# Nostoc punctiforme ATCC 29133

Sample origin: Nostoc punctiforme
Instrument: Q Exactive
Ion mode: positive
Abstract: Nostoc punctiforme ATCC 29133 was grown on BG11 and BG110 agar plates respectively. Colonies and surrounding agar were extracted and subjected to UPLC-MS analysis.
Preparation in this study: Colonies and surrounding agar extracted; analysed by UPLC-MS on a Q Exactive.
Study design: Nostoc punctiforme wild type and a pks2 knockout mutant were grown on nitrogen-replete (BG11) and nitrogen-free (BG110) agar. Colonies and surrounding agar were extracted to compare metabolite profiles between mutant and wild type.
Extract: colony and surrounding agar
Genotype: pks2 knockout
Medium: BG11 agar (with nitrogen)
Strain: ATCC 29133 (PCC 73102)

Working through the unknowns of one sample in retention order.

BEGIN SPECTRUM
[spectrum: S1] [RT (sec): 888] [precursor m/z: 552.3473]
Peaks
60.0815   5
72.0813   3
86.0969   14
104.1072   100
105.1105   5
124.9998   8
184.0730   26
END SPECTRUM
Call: By mass alone: 104.1072 C5H14NO+, 86.0969 C5H12N+.

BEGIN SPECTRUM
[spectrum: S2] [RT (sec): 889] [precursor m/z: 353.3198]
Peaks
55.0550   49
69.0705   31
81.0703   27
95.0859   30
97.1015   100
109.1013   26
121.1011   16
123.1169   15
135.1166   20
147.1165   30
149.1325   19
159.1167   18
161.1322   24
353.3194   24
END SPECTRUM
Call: By mass alone: 149.1325 C11H17+, 123.1169 C9H15+, 121.1011 C9H13+, 109.1013 C8H13+, 97.1015 C7H13+, 95.0859 C7H11+, 81.0703 C6H9+, 69.0705 C5H9+.

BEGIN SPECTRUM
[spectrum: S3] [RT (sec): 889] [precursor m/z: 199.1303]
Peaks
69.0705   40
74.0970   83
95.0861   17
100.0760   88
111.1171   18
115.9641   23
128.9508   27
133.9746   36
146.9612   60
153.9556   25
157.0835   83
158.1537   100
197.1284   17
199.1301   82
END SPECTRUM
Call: No annotation.

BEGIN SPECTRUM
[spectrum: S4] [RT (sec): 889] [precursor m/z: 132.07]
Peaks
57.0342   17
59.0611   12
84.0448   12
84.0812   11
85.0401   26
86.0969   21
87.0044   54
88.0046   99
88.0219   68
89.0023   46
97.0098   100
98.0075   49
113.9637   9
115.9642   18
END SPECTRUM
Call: By mass alone: 84.0812 C5H10N+.

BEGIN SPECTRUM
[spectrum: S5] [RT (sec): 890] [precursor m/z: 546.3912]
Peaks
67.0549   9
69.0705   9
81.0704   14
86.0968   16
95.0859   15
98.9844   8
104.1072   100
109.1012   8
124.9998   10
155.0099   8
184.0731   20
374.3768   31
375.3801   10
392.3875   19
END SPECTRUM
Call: By mass alone: 109.1012 C8H13+, 104.1072 C5H14NO+, 95.0859 C7H11+, 86.0968 C5H12N+, 81.0704 C6H9+, 69.0705 C5H9+, 67.0549 C5H7+.

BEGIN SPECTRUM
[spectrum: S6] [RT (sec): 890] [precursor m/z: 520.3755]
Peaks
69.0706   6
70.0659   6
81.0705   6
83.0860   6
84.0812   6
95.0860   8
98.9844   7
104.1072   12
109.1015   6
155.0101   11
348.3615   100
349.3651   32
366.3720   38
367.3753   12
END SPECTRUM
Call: By mass alone: 109.1015 C8H13+, 104.1072 C5H14NO+, 95.0860 C7H11+, 84.0812 C5H10N+, 83.0860 C6H11+, 81.0705 C6H9+, 70.0659 C4H8N+, 69.0706 C5H9+.

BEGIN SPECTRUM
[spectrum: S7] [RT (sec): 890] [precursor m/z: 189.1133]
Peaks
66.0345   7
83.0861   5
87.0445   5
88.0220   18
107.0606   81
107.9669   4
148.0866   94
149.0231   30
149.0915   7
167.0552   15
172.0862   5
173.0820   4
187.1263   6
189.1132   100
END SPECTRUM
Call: By mass alone: 107.0606 C6H7N2+, 87.0445 C4H7O2+, 83.0861 C6H11+, 66.0345 C4H4N+.

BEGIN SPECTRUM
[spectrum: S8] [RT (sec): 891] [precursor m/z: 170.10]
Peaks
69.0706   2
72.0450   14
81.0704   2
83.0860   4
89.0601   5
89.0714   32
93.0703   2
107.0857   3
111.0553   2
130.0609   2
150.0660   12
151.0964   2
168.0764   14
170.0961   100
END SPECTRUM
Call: By mass alone: 107.0857 C8H11+, 93.0703 C7H9+, 89.0714 C3H9N2O+, 83.0860 C6H11+, 81.0704 C6H9+, 69.0706 C5H9+.

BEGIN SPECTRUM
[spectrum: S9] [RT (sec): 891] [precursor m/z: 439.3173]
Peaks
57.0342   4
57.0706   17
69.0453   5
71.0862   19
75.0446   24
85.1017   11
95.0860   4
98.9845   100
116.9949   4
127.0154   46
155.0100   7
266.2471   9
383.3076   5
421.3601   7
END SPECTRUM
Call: By mass alone: 85.1017 C6H13+, 75.0446 C3H7O2+, 71.0862 C5H11+, 57.0706 C4H9+.

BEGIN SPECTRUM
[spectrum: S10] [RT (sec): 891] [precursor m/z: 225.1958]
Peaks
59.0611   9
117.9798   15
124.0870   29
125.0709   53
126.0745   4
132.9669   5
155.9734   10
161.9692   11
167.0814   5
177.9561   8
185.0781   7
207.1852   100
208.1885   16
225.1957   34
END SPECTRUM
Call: By mass alone: 125.0709 C6H9N2O+, 59.0611 C2H7N2+.

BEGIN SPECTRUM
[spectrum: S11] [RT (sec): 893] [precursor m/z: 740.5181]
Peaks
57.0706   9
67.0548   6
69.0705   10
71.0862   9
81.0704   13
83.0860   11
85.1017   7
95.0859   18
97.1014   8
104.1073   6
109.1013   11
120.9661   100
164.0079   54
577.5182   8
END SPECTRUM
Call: By mass alone: 109.1013 C8H13+, 104.1073 C5H14NO+, 97.1014 C7H13+, 95.0859 C7H11+, 85.1017 C6H13+, 83.0860 C6H11+, 81.0704 C6H9+, 71.0862 C5H11+, 69.0705 C5H9+, 67.0548 C5H7+.

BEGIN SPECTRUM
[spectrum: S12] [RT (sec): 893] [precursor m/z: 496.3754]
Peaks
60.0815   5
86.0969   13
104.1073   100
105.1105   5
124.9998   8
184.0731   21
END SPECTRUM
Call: By mass alone: 104.1073 C5H14NO+, 86.0969 C5H12N+. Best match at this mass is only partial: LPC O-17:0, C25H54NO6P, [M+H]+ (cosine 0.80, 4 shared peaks).

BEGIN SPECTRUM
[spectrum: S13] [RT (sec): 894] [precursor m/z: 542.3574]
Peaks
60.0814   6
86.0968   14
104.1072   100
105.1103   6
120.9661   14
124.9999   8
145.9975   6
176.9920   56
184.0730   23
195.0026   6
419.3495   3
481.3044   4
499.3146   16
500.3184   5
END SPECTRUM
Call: By mass alone: 104.1072 C5H14NO+, 86.0968 C5H12N+, 60.0814 C3H10N+.

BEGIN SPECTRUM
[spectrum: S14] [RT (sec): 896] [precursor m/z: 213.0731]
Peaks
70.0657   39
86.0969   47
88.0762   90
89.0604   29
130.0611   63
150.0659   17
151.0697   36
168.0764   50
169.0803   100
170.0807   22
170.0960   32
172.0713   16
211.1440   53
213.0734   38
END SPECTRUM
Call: By mass alone: 89.0604 C4H9O2+.

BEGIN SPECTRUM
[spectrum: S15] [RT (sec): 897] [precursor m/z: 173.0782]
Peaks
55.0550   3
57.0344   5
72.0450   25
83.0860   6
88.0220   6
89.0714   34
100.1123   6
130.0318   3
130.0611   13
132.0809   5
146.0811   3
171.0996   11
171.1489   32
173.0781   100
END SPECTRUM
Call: Unassigned.

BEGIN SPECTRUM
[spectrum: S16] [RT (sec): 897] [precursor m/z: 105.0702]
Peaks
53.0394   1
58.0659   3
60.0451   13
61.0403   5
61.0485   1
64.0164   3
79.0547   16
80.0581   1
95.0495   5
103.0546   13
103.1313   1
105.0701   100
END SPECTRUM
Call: By mass alone: 103.0546 C8H7+, 79.0547 C6H7+.

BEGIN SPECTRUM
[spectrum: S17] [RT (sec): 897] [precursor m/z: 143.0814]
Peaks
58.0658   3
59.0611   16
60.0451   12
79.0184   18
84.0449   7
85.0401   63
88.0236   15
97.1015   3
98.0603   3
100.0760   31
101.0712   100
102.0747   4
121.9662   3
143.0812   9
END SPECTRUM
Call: By mass alone: 101.0712 C4H9N2O+, 100.0760 C5H10NO+, 85.0401 C3H5N2O+, 84.0449 C4H6NO+, 60.0451 C2H6NO+, 59.0611 C2H7N2+.

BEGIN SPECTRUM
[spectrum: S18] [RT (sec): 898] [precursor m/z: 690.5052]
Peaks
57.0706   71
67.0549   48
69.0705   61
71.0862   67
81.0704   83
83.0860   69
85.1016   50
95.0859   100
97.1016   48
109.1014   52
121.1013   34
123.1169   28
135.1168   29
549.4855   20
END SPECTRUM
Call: By mass alone: 135.1168 C10H15+, 123.1169 C9H15+, 121.1013 C9H13+, 109.1014 C8H13+, 97.1016 C7H13+, 95.0859 C7H11+, 85.1016 C6H13+, 83.0860 C6H11+, 81.0704 C6H9+, 71.0862 C5H11+, 69.0705 C5H9+, 67.0549 C5H7+.

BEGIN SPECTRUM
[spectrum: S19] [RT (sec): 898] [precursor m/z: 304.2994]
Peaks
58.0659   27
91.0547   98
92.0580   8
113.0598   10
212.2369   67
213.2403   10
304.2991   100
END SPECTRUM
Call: By mass alone: 91.0547 C7H7+, 58.0659 C3H8N+.

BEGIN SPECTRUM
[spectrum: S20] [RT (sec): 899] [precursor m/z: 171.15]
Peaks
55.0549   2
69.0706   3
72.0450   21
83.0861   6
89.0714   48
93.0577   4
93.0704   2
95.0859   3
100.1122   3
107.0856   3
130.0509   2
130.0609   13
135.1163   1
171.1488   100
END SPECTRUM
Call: By mass alone: 100.1122 C6H14N+, 95.0859 C7H11+, 89.0714 C3H9N2O+, 83.0861 C6H11+, 72.0450 C3H6NO+, 69.0706 C5H9+.

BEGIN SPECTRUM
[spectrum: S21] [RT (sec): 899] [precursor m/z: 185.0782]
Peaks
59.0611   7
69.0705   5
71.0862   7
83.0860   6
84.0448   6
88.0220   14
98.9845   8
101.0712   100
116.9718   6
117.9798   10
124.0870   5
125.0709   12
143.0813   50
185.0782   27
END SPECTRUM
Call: By mass alone: 125.0709 C6H9N2O+, 124.0870 C6H10N3+, 83.0860 C6H11+, 71.0862 C5H11+, 69.0705 C5H9+.

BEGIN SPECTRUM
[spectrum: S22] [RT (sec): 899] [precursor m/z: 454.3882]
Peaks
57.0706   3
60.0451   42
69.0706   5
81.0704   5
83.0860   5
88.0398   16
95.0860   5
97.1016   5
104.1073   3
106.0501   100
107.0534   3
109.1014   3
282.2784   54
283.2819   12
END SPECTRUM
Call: By mass alone: 106.0501 C3H8NO3+, 88.0398 C3H6NO2+, 81.0704 C6H9+, 60.0451 C2H6NO+.

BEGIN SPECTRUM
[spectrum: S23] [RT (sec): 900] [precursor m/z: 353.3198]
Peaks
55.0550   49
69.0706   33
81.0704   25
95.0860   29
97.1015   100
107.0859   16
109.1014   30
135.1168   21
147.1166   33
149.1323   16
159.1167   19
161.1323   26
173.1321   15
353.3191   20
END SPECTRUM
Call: By mass alone: 135.1168 C10H15+, 109.1014 C8H13+, 107.0859 C8H11+, 97.1015 C7H13+, 95.0860 C7H11+, 81.0704 C6H9+, 69.0706 C5H9+.

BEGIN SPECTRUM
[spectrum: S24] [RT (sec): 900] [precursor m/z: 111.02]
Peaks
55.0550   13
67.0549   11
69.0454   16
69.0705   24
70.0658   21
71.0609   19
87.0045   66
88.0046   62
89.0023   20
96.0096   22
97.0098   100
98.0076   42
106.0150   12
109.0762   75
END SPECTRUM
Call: No annotation.

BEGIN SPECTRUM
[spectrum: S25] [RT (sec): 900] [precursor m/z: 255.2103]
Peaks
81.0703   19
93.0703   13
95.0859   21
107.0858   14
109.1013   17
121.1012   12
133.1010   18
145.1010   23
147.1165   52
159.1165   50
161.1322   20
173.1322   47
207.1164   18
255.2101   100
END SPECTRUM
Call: By mass alone: 133.1010 C10H13+, 121.1012 C9H13+, 109.1013 C8H13+, 107.0858 C8H11+, 95.0859 C7H11+, 93.0703 C7H9+, 81.0703 C6H9+.

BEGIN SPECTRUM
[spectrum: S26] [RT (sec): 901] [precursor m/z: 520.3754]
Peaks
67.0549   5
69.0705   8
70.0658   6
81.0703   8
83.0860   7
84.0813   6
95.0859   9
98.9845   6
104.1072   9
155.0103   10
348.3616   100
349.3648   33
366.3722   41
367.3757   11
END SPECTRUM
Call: By mass alone: 104.1072 C5H14NO+, 95.0859 C7H11+, 84.0813 C5H10N+, 83.0860 C6H11+, 81.0703 C6H9+, 70.0658 C4H8N+, 69.0705 C5H9+.

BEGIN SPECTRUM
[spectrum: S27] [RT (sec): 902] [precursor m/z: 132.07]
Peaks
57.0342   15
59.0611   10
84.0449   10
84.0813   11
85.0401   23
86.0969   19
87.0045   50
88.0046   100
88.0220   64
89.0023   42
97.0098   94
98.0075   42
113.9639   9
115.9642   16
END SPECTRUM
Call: No annotation.

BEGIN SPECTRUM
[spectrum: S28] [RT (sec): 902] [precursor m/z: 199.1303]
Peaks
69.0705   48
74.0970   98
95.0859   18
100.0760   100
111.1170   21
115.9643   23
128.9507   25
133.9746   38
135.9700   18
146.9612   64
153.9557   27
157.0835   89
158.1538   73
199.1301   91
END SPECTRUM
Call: Unassigned.

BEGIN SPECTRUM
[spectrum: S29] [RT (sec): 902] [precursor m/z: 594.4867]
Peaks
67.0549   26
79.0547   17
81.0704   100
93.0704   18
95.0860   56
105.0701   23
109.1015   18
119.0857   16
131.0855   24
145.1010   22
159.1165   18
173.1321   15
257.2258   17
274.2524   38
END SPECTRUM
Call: By mass alone: 131.0855 C10H11+, 119.0857 C9H11+, 109.1015 C8H13+, 105.0701 C8H9+, 95.0860 C7H11+, 93.0704 C7H9+, 81.0704 C6H9+, 79.0547 C6H7+, 67.0549 C5H7+.
